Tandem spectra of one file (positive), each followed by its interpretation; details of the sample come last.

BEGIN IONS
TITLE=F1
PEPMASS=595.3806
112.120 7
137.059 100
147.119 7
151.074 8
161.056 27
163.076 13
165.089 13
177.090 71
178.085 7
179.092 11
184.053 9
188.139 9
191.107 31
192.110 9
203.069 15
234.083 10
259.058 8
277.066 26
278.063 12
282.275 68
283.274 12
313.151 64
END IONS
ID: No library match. No confident formula. Retention 437 s.

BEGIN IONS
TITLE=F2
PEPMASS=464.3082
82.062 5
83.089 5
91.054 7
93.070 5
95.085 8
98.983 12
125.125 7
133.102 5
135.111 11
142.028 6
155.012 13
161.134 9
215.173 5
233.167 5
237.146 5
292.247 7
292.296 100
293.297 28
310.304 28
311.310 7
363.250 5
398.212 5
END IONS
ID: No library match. No confident formula. By mass alone: 95.085 C7H11+, 93.070 C7H9+, 91.054 C7H7+. Retention 414 s.

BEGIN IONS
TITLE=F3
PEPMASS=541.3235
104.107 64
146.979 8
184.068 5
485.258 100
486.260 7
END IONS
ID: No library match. No confident formula. Precursor loses C4H8 to 485.258. By mass alone: 104.107 C5H14NO+. Retention 411 s.

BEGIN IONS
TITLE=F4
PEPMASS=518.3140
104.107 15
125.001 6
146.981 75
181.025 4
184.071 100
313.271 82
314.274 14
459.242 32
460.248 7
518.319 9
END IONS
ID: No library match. No confident formula. Precursor loses C3H9N to 459.242. By mass alone: 104.107 C5H14NO+. Retention 395 s.

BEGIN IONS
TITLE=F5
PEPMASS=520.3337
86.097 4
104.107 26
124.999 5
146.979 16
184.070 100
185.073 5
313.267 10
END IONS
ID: Ion formula C26H51NO7P+; adduct and structure open. Retention 393 s.

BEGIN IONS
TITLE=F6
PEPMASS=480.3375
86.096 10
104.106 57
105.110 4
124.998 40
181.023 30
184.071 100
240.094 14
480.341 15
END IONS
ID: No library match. No confident formula. By mass alone: 104.106 C5H14NO+, 86.096 C5H12N+. Retention 413 s.

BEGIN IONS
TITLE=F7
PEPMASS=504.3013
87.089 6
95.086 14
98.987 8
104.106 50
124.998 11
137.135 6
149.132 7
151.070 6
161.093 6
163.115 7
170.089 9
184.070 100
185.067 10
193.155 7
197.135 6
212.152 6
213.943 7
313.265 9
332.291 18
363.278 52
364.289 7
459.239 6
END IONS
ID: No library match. No confident formula. By mass alone: 149.132 C11H17+, 104.106 C5H14NO+, 95.086 C7H11+. Retention 395 s.

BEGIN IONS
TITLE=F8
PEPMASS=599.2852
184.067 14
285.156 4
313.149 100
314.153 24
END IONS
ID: Ion formula C34H39N4O6+; adduct and structure open. Class: Tetrapyrroles and derivatives. A better scan would help confirm this. Confidence 0.95. Retention 431 s.
Assigned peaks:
- 313.149 C13H21N4O5+
- 285.156 C12H21N4O4+

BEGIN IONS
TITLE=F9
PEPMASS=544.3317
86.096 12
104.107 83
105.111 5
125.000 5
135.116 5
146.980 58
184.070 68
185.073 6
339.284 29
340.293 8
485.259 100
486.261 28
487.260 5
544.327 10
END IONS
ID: Ion formula C26H52NNaO7P+; adduct and structure open. Class: Glycerophospholipids. Confidence 0.95. Retention 409 s.
Assigned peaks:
- 339.284 C19H40NaO3+
- 146.980 C2H5NaO4P+
- 135.116 C10H15+
- 104.107 C5H14NO+
- 86.096 C5H12N+

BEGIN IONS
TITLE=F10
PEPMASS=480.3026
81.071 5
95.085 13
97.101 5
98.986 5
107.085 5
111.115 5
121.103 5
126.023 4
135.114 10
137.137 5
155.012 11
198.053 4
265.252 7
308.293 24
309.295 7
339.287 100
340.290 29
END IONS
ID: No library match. No confident formula. By mass alone: 111.115 C8H15+, 107.085 C8H11+, 95.085 C7H11+. Retention 403 s.

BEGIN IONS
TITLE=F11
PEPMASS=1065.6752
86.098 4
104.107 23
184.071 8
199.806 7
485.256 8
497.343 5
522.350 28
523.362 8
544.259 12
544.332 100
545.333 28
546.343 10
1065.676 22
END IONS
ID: Ion formula C52H104N2NaO14P2+; adduct and structure open. Some main peaks are unassigned, so the spectrum may be mixed. Retention 411 s.

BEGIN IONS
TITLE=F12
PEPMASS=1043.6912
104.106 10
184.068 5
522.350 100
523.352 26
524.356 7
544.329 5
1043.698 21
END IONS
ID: Ion formula C52H105N2O14P2+; adduct and structure open. Some main peaks are unassigned, so the spectrum may be mixed. Retention 409 s.

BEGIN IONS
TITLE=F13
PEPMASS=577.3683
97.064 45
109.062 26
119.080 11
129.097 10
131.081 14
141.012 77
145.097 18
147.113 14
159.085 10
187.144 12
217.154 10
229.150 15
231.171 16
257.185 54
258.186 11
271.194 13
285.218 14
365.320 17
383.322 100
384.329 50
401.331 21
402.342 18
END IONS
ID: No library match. No confident formula. By mass alone: 131.081 C5H11N2O2+. Retention 392 s.

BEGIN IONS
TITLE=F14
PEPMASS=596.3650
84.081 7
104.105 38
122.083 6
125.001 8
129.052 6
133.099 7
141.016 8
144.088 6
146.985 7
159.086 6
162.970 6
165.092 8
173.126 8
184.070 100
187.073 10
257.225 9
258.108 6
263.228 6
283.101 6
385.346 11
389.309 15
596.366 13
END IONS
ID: Best ion formula, uncertain: C32H55NO7P+. A better scan would help confirm this. Retention 412 s.

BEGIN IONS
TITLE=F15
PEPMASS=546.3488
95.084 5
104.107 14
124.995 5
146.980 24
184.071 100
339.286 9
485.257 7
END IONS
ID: Best ion formula, uncertain: C26H54NNaO7P+. This spectrum alone may not be enough to confirm it. Confidence 0.53. Retention 405 s.
Assigned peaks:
- 339.286 C19H40NaO3+
- 104.107 C5H14NO+

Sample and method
Organism: Mus musculus
MS platform: maXis
Preparation in this study: Frozen tissue extracted with methanol-water (7:3), sulfadimethoxine internal standard; reverse phase C18 LC, ESI positive, maXis Impact HD QTOF.
Material: ileum
Treatment: vehicle gavage
Background: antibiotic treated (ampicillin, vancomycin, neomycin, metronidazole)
Health: healthy
Method: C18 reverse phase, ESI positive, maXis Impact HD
Extract: methanol-water (7:3)
Data set: Antibiotic Mice All Tissue
